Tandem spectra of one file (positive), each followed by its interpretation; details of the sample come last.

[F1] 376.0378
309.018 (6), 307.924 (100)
Ion formula probably C15H17Cl3N3O2+. Some main peaks are unassigned, so the spectrum may be mixed. Retention time: 1 s. Collision energy 35.

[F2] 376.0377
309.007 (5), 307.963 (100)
Ion formula probably C15H17Cl3N3O2+. This scan alone may not settle the call. Some main peaks are unassigned, so the spectrum may be mixed. Retention time: 3 s. Collision energy 35.

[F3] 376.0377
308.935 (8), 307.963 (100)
Ion formula probably C15H17Cl3N3O2+. This scan alone may not settle the call. Some main peaks are unassigned, so the spectrum may be mixed. Retention time: 4 s. Collision energy 35.

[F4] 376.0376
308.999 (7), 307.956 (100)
Ion formula probably C15H17Cl3N3O2+. This scan alone may not settle the call. Some main peaks are unassigned, so the spectrum may be mixed. Retention time: 6 s. Collision energy 35.

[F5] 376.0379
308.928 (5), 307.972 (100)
Reads as inorganic or metal-containing ion. Confidence 0.80. Retention time: 8 s. Collision energy 35.

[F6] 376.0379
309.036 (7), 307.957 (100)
Ion formula probably C15H17Cl3N3O2+. This scan alone may not settle the call. Some main peaks are unassigned, so the spectrum may be mixed. Retention time: 9 s. Collision energy 35.

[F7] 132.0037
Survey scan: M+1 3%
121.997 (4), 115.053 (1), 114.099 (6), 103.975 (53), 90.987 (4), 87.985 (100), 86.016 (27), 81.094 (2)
Reads as inorganic or metal-containing ion. This scan alone may not settle the call. Confidence 0.78. Retention time: 10 s. Collision energy 35.

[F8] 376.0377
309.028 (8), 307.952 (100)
Ion formula probably C15H17Cl3N3O2+. This scan alone may not settle the call. Some main peaks are unassigned, so the spectrum may be mixed. Retention time: 11 s. Collision energy 35.

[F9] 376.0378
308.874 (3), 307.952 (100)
Ion formula probably C15H17Cl3N3O2+. This scan alone may not settle the call. Some main peaks are unassigned, so the spectrum may be mixed. Retention time: 13 s. Collision energy 35.

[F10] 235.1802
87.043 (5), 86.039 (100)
Ion formula probably C14H23N2O+. Some main peaks are unassigned, so the spectrum may be mixed. Retention time: 14 s. Collision energy 35.

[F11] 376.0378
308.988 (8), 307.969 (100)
[M+H]+ of C15H16Cl3N3O2; best candidate, uncertain: Prochloraz, CCCN(CCOc1c(Cl)cc(Cl)cc1Cl)C(=O)n1ccnc1. This scan alone may not settle the call. Confidence 0.69. Retention time: 15 s. Collision energy 35.
Ranked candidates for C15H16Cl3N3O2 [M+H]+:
  Prochloraz, CCCN(CCOc1c(Cl)cc(Cl)cc1Cl)C(=O)n1ccnc1: 0.69
  other: 0.31

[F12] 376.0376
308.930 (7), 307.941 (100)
Reads as inorganic or metal-containing ion. This scan alone may not settle the call. Confidence 0.78. Retention time: 16 s. Collision energy 35.

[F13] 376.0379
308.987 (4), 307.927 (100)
Reads as inorganic or metal-containing ion. This scan alone may not settle the call. Confidence 0.78. Retention time: 18 s. Collision energy 35.

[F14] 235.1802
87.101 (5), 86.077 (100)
Ion formula probably C14H23N2O+. Some main peaks are unassigned, so the spectrum may be mixed. Retention time: 20 s. Collision energy 35.

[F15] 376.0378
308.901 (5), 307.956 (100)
Reads as inorganic or metal-containing ion. This scan alone may not settle the call. Confidence 0.78. Retention time: 20 s. Collision energy 35.

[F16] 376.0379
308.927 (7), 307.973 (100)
Reads as inorganic or metal-containing ion. This scan alone may not settle the call. Confidence 0.78. Retention time: 21 s. Collision energy 35.

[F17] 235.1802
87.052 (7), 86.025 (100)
Ion formula probably C14H23N2O+. Some main peaks are unassigned, so the spectrum may be mixed. Retention time: 26 s. Collision energy 35.

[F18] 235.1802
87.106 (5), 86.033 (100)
Ion formula probably C14H23N2O+. Some main peaks are unassigned, so the spectrum may be mixed. Retention time: 30 s. Collision energy 35.

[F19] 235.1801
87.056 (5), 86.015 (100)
Ion formula probably C14H23N2O+. Confidence 0.66. Retention time: 32 s. Collision energy 35.
Fragment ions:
  m/z 87.056 C3H7N2O+ loss of C11H16

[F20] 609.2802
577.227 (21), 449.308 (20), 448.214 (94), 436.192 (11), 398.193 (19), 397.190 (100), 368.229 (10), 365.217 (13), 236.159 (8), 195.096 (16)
[M+H]+ of C33H40N2O9; best candidate, uncertain: Reserpine, COC(=O)C1C2CC3c4[nH]c5cc(OC)ccc5c4CCN3CC2CC(OC(=O)c2cc(OC)c(OC)c(OC)c2)C1OC. This scan alone may not settle the call. Confidence 0.58. Retention time: 34 s. Collision energy 35.
Ranked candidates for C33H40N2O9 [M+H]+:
  Reserpine, COC(=O)C1C2CC3c4[nH]c5cc(OC)ccc5c4CCN3CC2CC(OC(=O)c2cc(OC)c(OC)c(OC)c2)C1OC: 0.58
  Methoserpidine, COC(=O)C1C2CC3c4[nH]c5ccc(OC)cc5c4CCN3CC2CC(OC(=O)c2cc(OC)c(OC)c(OC)c2)C1OC: 0.09
  other: 0.33
Fragment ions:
  m/z 449.308 C30H41O3+ loss of C3N2O6
  m/z 448.214 C27H30NO5+ loss of C6H11NO4
  m/z 365.217 C17H33O8+
  m/z 195.096 C6H15N2O5+

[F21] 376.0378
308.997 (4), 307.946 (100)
Ion formula probably C15H17Cl3N3O2+. This scan alone may not settle the call. Some main peaks are unassigned, so the spectrum may be mixed. Retention time: 37 s. Collision energy 35.

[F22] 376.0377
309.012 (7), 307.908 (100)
Ion formula probably C15H17Cl3N3O2+. This scan alone may not settle the call. Some main peaks are unassigned, so the spectrum may be mixed. Retention time: 39 s. Collision energy 35.

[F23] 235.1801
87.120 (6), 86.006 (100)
Ion formula probably C14H23N2O+. Some main peaks are unassigned, so the spectrum may be mixed. Retention time: 40 s. Collision energy 35.

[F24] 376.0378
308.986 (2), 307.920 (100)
Ion formula probably C15H17Cl3N3O2+. This scan alone may not settle the call. Some main peaks are unassigned, so the spectrum may be mixed. Retention time: 40 s. Collision energy 35.

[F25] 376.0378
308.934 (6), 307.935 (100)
Ion formula probably C15H17Cl3N3O2+. This scan alone may not settle the call. Some main peaks are unassigned, so the spectrum may be mixed. Retention time: 42 s. Collision energy 35.

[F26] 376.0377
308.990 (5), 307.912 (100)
Ion formula probably C15H17Cl3N3O2+. This scan alone may not settle the call. Some main peaks are unassigned, so the spectrum may be mixed. Retention time: 44 s. Collision energy 35.

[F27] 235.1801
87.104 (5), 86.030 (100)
Ion formula probably C14H23N2O+. Some main peaks are unassigned, so the spectrum may be mixed. Retention time: 45 s. Collision energy 35.

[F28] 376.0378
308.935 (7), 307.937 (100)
Ion formula probably C15H17Cl3N3O2+. This scan alone may not settle the call. Some main peaks are unassigned, so the spectrum may be mixed. Retention time: 46 s. Collision energy 35.

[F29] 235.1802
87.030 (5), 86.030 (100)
Ion formula probably C14H23N2O+. Some main peaks are unassigned, so the spectrum may be mixed. Retention time: 47 s. Collision energy 35.

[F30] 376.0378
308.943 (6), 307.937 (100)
Ion formula C15H17Cl3N3O2+; adduct and structure open. This scan alone may not settle the call. Some main peaks are unassigned, so the spectrum may be mixed. Retention time: 47 s. Collision energy 35.

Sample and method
Species named by the depositors: Cucurbita maxima
MS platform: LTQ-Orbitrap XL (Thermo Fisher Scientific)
Sample: isolate: KDRI2022_SE67_CM0001; treatment: boiled; organism: Cucurbita maxima; tissue: fruit
Data set: LC-MS analysis of boiled squash
